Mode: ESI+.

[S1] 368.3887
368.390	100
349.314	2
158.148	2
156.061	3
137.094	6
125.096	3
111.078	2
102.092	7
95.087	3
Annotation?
Best ion formula, uncertain: C24H50NO+. This scan alone may not settle the call. tR 9.5 min.

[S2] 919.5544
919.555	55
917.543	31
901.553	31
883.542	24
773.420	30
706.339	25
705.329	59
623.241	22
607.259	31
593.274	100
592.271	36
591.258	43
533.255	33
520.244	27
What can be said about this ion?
Likely formula C55H74N4O8 ([M+H]+, ion C55H75N4O8+). This scan alone may not settle the call. tR 9.5 min.
Peak assignments: 919.555 C55H75N4O8+ precursor; 706.339 C43H48NO8+; 705.329 C41H45N4O7+; 623.241 C36H35N2O8+; 607.259 C37H37NO7+•; 593.274 C35H37N4O5+; 592.271 C37H38NO6+; 591.258 C35H35N4O5+; 520.244 C29H34N3O6+

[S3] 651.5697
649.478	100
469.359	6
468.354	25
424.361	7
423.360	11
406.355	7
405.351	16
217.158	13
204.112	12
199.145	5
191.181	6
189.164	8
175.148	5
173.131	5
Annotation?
Best ion formula, uncertain: C44H75O3+. Some main peaks are unassigned, so the spectrum may be mixed. tR 9.5 min.

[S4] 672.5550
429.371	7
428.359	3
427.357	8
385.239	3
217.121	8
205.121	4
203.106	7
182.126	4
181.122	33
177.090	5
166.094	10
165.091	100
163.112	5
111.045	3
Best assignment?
Best ion formula, uncertain: C42H74NO5+. This scan alone may not settle the call. tR 9.6 min.
Peak assignments: 429.371 C29H49O2+; 427.357 C29H47O2+; 217.121 C14H17O2+; 203.106 C13H15O2+; 181.122 C11H17O2+; 165.091 C10H13O2+; 163.112 C11H15O+

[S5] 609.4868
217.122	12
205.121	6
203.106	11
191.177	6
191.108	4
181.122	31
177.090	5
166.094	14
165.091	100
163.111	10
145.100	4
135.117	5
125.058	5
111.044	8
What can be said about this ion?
Best ion formula, uncertain: C40H65O4+. tR 9.6 min.
Peak assignments: 217.122 C14H17O2+; 203.106 C13H15O2+; 181.122 C11H17O2+; 177.090 C11H13O2+; 165.091 C10H13O2+; 163.111 C11H15O+; 135.117 C10H15+; 111.044 C6H7O2+

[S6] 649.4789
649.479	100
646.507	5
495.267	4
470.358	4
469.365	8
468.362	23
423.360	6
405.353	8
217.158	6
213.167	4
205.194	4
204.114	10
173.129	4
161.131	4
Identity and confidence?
No formula scored well. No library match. tR 9.6 min.

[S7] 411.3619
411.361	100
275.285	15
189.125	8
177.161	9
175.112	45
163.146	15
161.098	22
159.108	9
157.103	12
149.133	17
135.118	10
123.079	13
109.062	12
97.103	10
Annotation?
Ion formula C29H47O+; adduct and structure open. tR 9.6 min.

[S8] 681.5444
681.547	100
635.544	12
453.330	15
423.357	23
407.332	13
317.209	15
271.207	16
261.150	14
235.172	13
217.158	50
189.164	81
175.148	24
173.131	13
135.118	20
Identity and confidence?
Likely formula C44H72O5 ([M+H]+, ion C44H73O5+). This scan alone may not settle the call. tR 9.8 min.
Candidates for C44H72O5 [M+H]+, with the chance of each: CCCCCCCCCCCCCC(=O)OC1CCC2(C)C(CCC3(C)C2C(=O)C=C2C4CC(C)(C(=O)O)CCC4(C)CCC23C)C1(C)C, p=16%; none of these, p=84%
Peak assignments: 407.332 C29H43O+; 271.207 C19H27O+; 217.158 C15H21O+; 189.164 C14H21+; 175.148 C13H19+; 173.131 C13H17+

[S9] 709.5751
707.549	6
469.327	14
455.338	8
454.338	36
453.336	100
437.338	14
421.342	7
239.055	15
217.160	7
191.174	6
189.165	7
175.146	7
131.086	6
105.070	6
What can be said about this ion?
Best ion formula, uncertain: C46H77O5+. This scan alone may not settle the call. tR 9.8 min.
Candidates for C46H76O5 [M+H]+, with the chance of each: C=C(C)C12CC(OC(=O)CCCCCCCCCCCCCCC)C3(CCC4(C)C(CCC5C6(C)CCC(O)C(C)(C)C6CCC54C)C13)C(=O)O2, p=10%; CCCCCCCCCCCCCCCC(=O)OCC1(C)C(=O)CCC2(C)C1CCC1(C)C2CC=C2C3CC(C)(C)CCC3(C(=O)O)CCC21C, p=4%; none of these, p=86%
Peak assignments: 453.336 C30H45O3+; 131.086 C10H11+; 105.070 C8H9+

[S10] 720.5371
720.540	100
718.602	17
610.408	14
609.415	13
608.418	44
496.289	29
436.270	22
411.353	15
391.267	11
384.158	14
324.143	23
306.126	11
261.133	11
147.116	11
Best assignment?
Low-mass fragments fit 147.116 C11H15+. No formula scored well. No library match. tR 9.8 min.

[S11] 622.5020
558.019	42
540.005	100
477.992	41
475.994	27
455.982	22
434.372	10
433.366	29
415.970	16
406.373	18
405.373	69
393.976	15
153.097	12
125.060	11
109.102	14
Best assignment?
Best ion formula, uncertain: C37H68NO6+. This scan alone may not settle the call. tR 9.9 min.

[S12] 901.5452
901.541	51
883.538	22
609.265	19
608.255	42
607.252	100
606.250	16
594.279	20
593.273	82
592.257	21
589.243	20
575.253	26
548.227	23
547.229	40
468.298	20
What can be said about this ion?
Likely formula C55H72N4O7 ([M+H]+, ion C55H73N4O7+). tR 9.9 min.
Peak assignments: 901.541 C55H73N4O7+ precursor; 883.538 C55H71N4O6+; 607.252 C35H35N4O6+; 606.250 C37H36NO7+; 593.273 C35H37N4O5+; 592.257 C36H36N2O6+•; 589.243 C35H33N4O5+; 548.227 C29H32N4O7+•; 547.229 C30H33N3O7+•

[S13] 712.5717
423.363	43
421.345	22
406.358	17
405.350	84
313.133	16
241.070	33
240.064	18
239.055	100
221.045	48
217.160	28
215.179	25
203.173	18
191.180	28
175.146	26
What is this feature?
No formula scored well. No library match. tR 9.9 min.

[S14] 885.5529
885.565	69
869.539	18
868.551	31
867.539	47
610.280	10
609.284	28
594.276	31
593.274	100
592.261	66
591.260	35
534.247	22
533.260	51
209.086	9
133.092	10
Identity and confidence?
Best ion formula, uncertain: C55H73N4O6+. This scan alone may not settle the call. tR 9.9 min.
Peak assignments: 868.551 C55H72N4O5+•; 867.539 C55H71N4O5+; 593.274 C35H37N4O5+; 591.260 C35H35N4O5+; 534.247 C29H34N4O6+•

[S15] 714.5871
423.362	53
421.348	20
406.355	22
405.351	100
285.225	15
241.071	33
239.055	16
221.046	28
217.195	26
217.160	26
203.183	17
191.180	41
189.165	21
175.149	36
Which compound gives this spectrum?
No formula scored well. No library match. tR 9.9 min.

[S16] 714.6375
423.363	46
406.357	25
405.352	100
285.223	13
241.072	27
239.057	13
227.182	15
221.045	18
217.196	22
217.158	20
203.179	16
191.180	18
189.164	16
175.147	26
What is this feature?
Likely formula C46H80O4 ([M+NH4]+, ion C46H84NO4+). tR 9.9 min.

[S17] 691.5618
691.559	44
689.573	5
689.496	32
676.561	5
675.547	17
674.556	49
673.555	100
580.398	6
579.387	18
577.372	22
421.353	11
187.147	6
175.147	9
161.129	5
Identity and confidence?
Likely inorganic or metal-containing ion. This scan alone may not settle the call. tR 10.0 min.

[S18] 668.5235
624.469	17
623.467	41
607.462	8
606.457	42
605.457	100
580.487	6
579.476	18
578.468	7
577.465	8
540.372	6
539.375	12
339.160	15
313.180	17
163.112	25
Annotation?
Neutral losses: C2H7N to 623.467. Low-mass fragments fit 163.112 C11H15O+. No formula scored well. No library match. tR 10.0 min.

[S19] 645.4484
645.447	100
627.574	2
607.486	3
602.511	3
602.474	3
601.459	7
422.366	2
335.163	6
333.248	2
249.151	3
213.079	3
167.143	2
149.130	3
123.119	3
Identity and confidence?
Best ion formula, uncertain: C40H62NaO5+. Another ion of the same compound would help confirm this. tR 10.1 min.

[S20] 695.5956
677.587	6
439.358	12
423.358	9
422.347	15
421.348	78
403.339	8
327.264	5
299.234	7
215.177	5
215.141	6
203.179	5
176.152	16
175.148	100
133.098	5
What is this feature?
Best ion formula, uncertain: C46H79O4+. tR 10.1 min.
Peak assignments: 677.587 C46H77O3+; 439.358 C30H47O2+; 421.348 C30H45O+; 203.179 C15H23+; 175.148 C13H19+

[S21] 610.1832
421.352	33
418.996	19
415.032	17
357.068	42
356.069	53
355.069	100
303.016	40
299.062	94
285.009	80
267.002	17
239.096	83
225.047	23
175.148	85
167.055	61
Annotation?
Likely siloxane background ion. This scan alone may not settle the call. tR 10.1 min.

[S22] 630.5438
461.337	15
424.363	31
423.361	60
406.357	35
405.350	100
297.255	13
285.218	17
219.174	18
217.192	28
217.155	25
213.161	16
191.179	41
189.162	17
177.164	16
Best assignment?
Best ion formula, uncertain: C40H72NO4+. This scan alone may not settle the call. Some main peaks are unassigned, so the spectrum may be mixed. tR 10.1 min.

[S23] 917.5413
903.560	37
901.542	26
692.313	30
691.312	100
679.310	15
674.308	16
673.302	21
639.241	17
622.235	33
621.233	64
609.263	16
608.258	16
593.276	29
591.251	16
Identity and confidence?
Likely formula C55H72N4O8 ([M+H]+, ion C55H73N4O8+). This scan alone may not settle the call. tR 10.2 min.
Peak assignments: 691.312 C40H43N4O7+; 679.310 C39H43N4O7+; 674.308 C42H44NO7+; 673.302 C40H41N4O6+; 639.241 C35H35N4O8+; 621.233 C35H33N4O7+; 593.276 C35H37N4O5+; 591.251 C36H35N2O6+

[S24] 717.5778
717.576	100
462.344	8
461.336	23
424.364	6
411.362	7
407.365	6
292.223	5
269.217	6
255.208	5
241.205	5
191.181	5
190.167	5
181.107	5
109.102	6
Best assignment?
Ion formula C46H78NaO4+; adduct and structure open. Another ion of the same compound would help confirm this. tR 10.2 min.

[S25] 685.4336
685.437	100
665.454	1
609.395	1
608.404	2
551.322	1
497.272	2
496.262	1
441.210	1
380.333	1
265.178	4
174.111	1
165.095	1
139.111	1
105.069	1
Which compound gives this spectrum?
Best ion formula, uncertain: C42H63NaO4P+. Another ion of the same compound would help confirm this. tR 10.2 min.

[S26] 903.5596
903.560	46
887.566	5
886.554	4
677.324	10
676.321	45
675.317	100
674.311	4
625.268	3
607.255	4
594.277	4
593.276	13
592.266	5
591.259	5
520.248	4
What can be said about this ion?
Best ion formula, uncertain: C55H75N4O7+. This scan alone may not settle the call. tR 10.3 min.
Peak assignments: 903.560 C55H75N4O7+ precursor; 675.317 C40H43N4O6+; 593.276 C35H37N4O5+; 592.266 C37H38NO6+; 591.259 C35H35N4O5+

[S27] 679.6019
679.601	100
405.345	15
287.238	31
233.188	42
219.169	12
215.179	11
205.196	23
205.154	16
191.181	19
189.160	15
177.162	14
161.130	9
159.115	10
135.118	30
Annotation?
Best ion formula, uncertain: C46H79O3+. This scan alone may not settle the call. tR 10.4 min.

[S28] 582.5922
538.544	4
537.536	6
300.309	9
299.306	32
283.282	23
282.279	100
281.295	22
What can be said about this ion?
Likely formula C36H72N2O2 ([M+NH4]+, ion C36H76N3O2+). tR 10.4 min.
Candidates for C36H72N2O2 [M+NH4]+, with the chance of each: N-[2-(hexadecanoylamino)ethyl]octadecanamide, CCCCCCCCCCCCCCCCCC(=O)NCCNC(=O)CCCCCCCCCCCCCCC, p=48%; none of these, p=52%
Peak assignments: 537.536 C34H69N2O2+; 299.306 C18H39N2O+; 282.279 C18H36NO+; 281.295 C18H37N2+

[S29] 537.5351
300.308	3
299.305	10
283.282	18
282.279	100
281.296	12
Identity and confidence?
[M+H]+ of C34H68N2O2; a weak lead is N-[2-(hexadecanoylamino)ethyl]hexadecanamide, CCCCCCCCCCCCCCCC(=O)NCCNC(=O)CCCCCCCCCCCCCCC or something close to it. tR 10.4 min.
Candidates for C34H68N2O2 [M+H]+, with the chance of each: N-[2-(hexadecanoylamino)ethyl]hexadecanamide, CCCCCCCCCCCCCCCC(=O)NCCNC(=O)CCCCCCCCCCCCCCC, p=68%; none of these, p=32%
Peak assignments: 299.305 C18H39N2O+; 282.279 C18H36NO+; 281.296 C18H37N2+

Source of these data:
Sample origin: Atta texana
MS platform: maXis
Extract: dichloromethane-methanol (2:1)
Setting: fungus garden layer D
Method: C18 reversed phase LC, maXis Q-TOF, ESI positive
Material: fungus garden
Project: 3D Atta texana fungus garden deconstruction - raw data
Tags: Atta texana, Fungus-growing Atta texana
